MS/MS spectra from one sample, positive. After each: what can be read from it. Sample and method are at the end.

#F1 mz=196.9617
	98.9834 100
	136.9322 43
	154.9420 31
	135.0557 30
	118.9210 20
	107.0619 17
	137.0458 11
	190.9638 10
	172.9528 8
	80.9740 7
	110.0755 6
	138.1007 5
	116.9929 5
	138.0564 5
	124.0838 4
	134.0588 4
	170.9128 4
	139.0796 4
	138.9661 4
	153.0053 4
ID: Reads as inorganic or metal-containing ion. Observed at 0.3 min.

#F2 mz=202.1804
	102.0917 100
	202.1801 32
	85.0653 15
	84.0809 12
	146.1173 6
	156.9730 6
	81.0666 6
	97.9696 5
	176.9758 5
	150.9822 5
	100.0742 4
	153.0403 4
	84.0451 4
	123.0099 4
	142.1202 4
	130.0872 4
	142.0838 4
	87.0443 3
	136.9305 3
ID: [M+H]+ of C11H23NO2; best candidate, uncertain: 4-Hydroxy-1-(2-hydroxyethyl)-2,2,6,6-tetramethylpiperidine, CC1(C)CC(O)CC(C)(C)N1CCO. Class: Piperidines. Observed at 0.4 min.
Chance of each structure for C11H23NO2 [M+H]+: 4-Hydroxy-1-(2-hydroxyethyl)-2,2,6,6-tetramethylpiperidine, CC1(C)CC(O)CC(C)(C)N1CCO (0.54); 2,2-diethyl-1-hydroxy-6,6-dimethylpiperidin-4-ol, CCC1(CC)CC(O)CC(C)(C)N1O (0.04); 1-(2-hydroxyethyl)-2,2,5,6-tetramethylpiperidin-4-ol, CC1C(O)CC(C)(C)N(CCO)C1C (0.04); 1-(1-hydroxyethyl)-2,2,6,6-tetramethylpiperidin-4-ol, CC(O)N1C(C)(C)CC(O)CC1(C)C (0.03); 1-hydroxy-2,2,6-trimethyl-6-propylpiperidin-4-ol, CCCC1(C)CC(O)CC(C)(C)N1O (0.03); something else (0.32)
Peak assignments: 84.0809 = C5H10N+ (C6H14O2 lost); 85.0653 = C5H9O+ (C6H15NO lost); 102.0917 = C5H12NO+ (C6H12O lost); 146.1173 = C7H16NO2+ (C4H8 lost); 202.1801 = C11H24NO2+ precursor

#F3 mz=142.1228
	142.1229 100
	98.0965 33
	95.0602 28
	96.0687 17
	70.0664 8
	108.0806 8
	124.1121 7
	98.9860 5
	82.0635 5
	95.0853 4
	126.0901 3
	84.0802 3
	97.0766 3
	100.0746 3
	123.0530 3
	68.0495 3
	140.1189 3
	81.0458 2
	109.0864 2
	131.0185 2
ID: Likely formula C8H15NO ([M+H]+, ion C8H16NO+). Observed at 0.3 min.

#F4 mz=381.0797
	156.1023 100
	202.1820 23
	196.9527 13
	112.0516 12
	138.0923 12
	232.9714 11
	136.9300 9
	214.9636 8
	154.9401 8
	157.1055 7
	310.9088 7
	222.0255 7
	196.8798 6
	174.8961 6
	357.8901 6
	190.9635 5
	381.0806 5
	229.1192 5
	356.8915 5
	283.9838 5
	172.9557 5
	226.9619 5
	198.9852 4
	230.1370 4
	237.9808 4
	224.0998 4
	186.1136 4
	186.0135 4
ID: Small ions: 156.1023 C8H14NO2+, 138.0923 C8H12NO+. No confident formula. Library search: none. Observed at 0.2 min.

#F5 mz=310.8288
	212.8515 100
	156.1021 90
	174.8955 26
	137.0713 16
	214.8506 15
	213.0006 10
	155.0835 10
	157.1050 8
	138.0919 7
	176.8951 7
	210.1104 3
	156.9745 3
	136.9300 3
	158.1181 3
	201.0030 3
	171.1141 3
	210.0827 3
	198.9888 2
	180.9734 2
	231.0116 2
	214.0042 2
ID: Reads as inorganic or metal-containing ion. A better scan would help confirm this. Observed at 0.2 min.

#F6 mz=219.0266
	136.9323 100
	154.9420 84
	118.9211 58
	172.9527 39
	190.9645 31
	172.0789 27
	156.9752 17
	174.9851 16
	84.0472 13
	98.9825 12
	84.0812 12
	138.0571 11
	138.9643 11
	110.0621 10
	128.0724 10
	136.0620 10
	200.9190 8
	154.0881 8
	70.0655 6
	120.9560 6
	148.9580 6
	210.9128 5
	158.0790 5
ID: Reads as inorganic or metal-containing ion. Observed at 0.3 min.

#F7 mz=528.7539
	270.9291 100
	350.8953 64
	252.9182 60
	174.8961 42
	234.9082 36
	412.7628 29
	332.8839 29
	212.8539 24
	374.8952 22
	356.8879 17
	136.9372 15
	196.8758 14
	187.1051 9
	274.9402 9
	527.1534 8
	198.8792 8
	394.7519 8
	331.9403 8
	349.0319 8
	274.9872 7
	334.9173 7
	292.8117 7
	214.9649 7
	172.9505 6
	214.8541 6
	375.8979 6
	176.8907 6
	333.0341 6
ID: Reads as inorganic or metal-containing ion. Observed at 0.2 min.

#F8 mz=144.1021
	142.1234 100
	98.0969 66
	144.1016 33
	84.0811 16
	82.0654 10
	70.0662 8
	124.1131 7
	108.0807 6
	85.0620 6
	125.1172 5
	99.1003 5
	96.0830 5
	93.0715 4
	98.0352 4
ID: The ion is C7H14NO2+. Observed at 0.3 min.

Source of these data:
Organism: Ceratotherium simum simum
MS platform: maXis
Study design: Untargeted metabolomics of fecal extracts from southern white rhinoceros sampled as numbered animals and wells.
Sample: material: feces; method: C18 RP-UHPLC, positive mode, Bruker maXis Impact; extract: methanol
Data set: SD Zoo - TheWilds - Maxis
Accession: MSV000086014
